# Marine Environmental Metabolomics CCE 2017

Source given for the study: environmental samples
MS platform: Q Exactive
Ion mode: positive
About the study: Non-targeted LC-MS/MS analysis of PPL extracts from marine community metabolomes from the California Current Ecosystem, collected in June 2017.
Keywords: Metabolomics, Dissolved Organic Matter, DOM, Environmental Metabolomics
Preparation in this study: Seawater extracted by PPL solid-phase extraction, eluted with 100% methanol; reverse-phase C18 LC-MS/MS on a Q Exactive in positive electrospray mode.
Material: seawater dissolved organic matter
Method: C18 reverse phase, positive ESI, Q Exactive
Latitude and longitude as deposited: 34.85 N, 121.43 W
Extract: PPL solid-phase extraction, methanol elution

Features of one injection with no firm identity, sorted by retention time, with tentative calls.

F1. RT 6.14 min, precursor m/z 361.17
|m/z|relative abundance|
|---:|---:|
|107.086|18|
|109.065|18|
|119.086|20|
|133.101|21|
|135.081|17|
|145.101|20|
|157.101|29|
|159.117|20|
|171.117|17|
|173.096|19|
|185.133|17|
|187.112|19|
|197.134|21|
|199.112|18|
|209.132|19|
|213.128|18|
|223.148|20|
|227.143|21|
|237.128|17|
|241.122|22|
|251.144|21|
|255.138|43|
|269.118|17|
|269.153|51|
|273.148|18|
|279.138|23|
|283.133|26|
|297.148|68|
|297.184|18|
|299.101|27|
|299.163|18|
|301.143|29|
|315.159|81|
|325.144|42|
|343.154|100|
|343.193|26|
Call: Likely calcium adduct ion: CaC16H32NO3Cl+.

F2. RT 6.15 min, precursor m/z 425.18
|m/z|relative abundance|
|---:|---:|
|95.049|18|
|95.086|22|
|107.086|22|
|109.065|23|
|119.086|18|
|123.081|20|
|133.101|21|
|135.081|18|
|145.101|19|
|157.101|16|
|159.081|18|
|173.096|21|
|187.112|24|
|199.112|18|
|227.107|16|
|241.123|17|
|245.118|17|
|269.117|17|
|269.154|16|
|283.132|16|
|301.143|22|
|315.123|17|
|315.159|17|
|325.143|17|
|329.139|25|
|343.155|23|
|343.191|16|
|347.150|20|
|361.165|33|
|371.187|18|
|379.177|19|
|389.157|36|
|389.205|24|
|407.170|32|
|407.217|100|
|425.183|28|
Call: Fragments with one fitting formula: 135.081 C9H11O+, 123.081 C8H11O+, 119.086 C9H11+, 109.065 C7H9O+, 107.086 C8H11+, 95.086 C7H11+, 95.049 C6H7O+.

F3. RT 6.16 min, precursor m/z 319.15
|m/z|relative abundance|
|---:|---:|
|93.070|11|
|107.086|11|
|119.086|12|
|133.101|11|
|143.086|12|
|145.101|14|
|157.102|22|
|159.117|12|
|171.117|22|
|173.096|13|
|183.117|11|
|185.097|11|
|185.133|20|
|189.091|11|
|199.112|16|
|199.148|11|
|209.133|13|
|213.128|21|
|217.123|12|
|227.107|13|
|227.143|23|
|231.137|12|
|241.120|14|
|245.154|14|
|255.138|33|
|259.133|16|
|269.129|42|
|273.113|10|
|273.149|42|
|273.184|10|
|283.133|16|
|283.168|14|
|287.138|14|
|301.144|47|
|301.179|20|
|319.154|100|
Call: Fragments with one fitting formula: 143.086 C11H11+, 119.086 C9H11+, 107.086 C8H11+, 93.070 C7H9+.

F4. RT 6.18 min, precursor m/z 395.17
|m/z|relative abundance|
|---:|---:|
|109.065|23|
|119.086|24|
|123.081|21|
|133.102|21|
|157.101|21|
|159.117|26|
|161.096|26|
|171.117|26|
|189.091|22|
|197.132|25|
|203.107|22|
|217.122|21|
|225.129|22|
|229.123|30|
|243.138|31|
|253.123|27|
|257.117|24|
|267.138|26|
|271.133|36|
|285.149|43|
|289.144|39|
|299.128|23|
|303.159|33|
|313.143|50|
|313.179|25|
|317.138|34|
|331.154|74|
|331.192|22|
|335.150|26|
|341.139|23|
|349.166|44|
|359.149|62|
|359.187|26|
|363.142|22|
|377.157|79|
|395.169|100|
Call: Fragments with one fitting formula: 171.117 C13H15+, 159.117 C12H15+, 123.081 C8H11O+, 119.086 C9H11+, 109.065 C7H9O+.

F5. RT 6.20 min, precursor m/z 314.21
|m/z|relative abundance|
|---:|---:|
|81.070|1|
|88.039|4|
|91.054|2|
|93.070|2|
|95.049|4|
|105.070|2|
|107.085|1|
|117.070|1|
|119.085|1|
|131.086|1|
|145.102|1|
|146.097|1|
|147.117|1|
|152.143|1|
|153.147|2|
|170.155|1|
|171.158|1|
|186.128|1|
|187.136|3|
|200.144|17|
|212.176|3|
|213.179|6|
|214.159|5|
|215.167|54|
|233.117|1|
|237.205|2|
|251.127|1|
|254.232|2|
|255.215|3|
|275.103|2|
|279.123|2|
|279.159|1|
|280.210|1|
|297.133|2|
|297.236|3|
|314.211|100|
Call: Fragments with one fitting formula: 95.049 C6H7O+, 88.039 C3H6NO2+.

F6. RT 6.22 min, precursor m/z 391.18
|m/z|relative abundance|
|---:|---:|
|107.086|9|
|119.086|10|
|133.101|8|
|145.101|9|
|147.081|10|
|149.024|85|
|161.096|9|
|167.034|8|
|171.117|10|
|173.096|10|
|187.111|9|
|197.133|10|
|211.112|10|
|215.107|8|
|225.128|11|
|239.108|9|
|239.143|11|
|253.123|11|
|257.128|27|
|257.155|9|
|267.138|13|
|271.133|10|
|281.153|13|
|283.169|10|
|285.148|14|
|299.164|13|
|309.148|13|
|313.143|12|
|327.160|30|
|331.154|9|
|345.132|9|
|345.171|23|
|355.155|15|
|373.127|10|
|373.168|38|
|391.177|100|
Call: Fragments with one fitting formula: 171.117 C13H15+, 119.086 C9H11+, 107.086 C8H11+.

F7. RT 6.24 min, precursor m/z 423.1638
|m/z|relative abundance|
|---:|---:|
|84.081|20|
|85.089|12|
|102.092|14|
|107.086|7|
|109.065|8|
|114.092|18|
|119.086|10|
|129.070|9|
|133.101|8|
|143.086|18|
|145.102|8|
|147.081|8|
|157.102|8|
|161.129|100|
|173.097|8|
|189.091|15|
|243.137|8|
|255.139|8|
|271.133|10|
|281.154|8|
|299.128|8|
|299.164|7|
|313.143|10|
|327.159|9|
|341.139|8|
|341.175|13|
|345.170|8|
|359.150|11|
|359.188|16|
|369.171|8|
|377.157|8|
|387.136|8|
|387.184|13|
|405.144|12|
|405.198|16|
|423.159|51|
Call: Fragments with one fitting formula: 161.129 C7H17N2O2+, 143.086 C11H11+, 129.070 C10H9+, 119.086 C9H11+, 114.092 C6H12NO+, 107.086 C8H11+, 102.092 C5H12NO+, 84.081 C5H10N+.

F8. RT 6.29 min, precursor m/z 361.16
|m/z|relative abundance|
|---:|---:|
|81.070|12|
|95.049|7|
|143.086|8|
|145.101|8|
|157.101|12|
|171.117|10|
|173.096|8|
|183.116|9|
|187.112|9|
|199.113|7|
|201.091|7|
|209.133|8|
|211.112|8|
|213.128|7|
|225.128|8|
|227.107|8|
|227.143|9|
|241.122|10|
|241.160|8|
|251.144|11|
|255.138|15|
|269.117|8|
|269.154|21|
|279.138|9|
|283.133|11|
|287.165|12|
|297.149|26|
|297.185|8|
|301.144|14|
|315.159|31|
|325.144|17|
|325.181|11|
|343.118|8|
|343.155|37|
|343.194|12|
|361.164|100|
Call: Fragments with one fitting formula: 171.117 C13H15+, 143.086 C11H11+, 95.049 C6H7O+, 81.070 C6H9+.

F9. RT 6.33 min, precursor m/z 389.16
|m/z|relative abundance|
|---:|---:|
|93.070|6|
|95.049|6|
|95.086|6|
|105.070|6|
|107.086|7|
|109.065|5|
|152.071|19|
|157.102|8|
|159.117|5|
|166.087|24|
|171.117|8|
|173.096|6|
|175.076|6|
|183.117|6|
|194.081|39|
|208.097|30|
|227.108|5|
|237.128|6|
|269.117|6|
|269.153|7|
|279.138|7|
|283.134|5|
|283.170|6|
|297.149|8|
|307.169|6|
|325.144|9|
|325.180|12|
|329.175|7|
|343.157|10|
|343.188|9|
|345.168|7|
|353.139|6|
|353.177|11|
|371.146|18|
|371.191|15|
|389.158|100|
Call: Fragments with one fitting formula: 171.117 C13H15+, 159.117 C12H15+, 152.071 C8H10NO2+, 109.065 C7H9O+, 107.086 C8H11+, 105.070 C8H9+, 95.086 C7H11+, 95.049 C6H7O+, 93.070 C7H9+.

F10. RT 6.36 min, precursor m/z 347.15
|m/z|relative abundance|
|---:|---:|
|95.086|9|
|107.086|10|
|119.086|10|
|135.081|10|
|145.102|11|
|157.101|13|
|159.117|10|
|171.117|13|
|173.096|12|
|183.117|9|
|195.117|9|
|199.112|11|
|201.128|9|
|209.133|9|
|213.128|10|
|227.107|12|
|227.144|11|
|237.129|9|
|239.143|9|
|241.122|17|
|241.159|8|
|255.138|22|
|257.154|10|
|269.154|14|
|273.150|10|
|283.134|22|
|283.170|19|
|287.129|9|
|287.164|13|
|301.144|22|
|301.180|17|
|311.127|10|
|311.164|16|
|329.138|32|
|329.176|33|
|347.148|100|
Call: Fragments with one fitting formula: 171.117 C13H15+, 159.117 C12H15+, 135.081 C9H11O+, 119.086 C9H11+, 107.086 C8H11+, 95.086 C7H11+.

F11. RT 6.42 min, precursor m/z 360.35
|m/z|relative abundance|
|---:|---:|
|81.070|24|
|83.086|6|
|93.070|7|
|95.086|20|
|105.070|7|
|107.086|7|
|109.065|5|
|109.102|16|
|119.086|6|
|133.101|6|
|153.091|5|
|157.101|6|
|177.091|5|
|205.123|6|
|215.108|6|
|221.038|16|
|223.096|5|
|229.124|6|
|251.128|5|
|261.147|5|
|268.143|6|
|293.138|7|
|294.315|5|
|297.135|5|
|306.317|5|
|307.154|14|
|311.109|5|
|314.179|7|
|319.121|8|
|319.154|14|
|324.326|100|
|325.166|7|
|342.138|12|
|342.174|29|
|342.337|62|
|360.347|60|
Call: Fragments with one fitting formula: 119.086 C9H11+, 109.102 C8H13+, 109.065 C7H9O+, 107.086 C8H11+, 105.070 C8H9+, 95.086 C7H11+, 93.070 C7H9+, 83.086 C6H11+, 81.070 C6H9+.

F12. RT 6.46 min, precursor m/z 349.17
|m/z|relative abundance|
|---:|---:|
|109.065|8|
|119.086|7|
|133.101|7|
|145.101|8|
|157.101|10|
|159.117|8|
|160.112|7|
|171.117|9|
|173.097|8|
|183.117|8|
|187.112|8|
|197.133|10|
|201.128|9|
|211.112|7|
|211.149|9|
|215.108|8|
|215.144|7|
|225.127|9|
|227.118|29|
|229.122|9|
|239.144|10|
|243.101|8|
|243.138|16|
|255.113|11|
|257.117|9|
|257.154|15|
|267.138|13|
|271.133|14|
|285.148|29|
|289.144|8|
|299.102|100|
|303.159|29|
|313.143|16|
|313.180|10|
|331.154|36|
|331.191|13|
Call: Likely calcium adduct ion: CaC13H31N3O3S+.

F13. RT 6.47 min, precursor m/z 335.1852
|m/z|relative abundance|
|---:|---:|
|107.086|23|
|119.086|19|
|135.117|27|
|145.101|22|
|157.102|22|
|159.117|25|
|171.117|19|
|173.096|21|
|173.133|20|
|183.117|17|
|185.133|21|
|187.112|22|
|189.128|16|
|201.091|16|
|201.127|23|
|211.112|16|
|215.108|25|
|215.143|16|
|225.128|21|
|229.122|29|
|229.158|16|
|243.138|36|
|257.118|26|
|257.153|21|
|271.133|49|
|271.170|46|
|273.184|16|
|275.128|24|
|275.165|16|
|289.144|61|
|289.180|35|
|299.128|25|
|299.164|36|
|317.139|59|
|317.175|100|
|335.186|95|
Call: Fragments with one fitting formula: 173.133 C13H17+, 171.117 C13H15+, 159.117 C12H15+, 135.117 C10H15+, 119.086 C9H11+, 107.086 C8H11+.

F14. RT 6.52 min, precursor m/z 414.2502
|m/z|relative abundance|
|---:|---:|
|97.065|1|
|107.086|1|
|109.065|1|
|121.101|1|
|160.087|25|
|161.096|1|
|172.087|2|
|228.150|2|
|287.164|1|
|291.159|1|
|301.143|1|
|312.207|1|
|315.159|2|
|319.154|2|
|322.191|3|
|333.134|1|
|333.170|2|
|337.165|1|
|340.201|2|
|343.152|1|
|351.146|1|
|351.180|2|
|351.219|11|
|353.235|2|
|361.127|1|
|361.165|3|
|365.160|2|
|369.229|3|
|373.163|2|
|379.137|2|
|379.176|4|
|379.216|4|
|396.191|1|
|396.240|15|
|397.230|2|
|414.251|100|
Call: Fragments with one fitting formula: 160.087 C9H10N3+, 109.065 C7H9O+, 107.086 C8H11+.

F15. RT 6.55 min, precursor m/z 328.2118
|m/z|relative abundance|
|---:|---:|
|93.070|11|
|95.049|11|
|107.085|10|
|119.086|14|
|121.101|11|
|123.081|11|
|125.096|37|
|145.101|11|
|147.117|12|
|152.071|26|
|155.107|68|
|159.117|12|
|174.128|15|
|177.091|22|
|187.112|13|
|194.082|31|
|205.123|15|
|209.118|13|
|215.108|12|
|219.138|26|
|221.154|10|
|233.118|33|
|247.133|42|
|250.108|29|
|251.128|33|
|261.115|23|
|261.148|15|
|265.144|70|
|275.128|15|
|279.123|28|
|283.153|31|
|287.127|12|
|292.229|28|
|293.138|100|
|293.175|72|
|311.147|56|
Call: Fragments with one fitting formula: 174.128 C12H16N+, 159.117 C12H15+, 155.107 C9H15O2+, 152.071 C8H10NO2+, 147.117 C11H15+, 125.096 C8H13O+, 123.081 C8H11O+, 121.101 C9H13+, 119.086 C9H11+, 107.085 C8H11+, 95.049 C6H7O+, 93.070 C7H9+.

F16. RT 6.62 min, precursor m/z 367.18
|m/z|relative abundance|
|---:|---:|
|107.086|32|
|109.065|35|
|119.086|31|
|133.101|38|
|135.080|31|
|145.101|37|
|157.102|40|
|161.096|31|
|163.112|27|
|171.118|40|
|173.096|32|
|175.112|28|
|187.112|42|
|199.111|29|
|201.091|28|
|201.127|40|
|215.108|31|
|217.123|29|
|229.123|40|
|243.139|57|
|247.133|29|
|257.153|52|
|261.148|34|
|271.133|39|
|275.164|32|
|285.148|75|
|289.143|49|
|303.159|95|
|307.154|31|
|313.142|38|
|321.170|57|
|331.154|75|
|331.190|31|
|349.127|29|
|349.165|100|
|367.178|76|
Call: Likely calcium adduct ion: CaC18H31O5+.
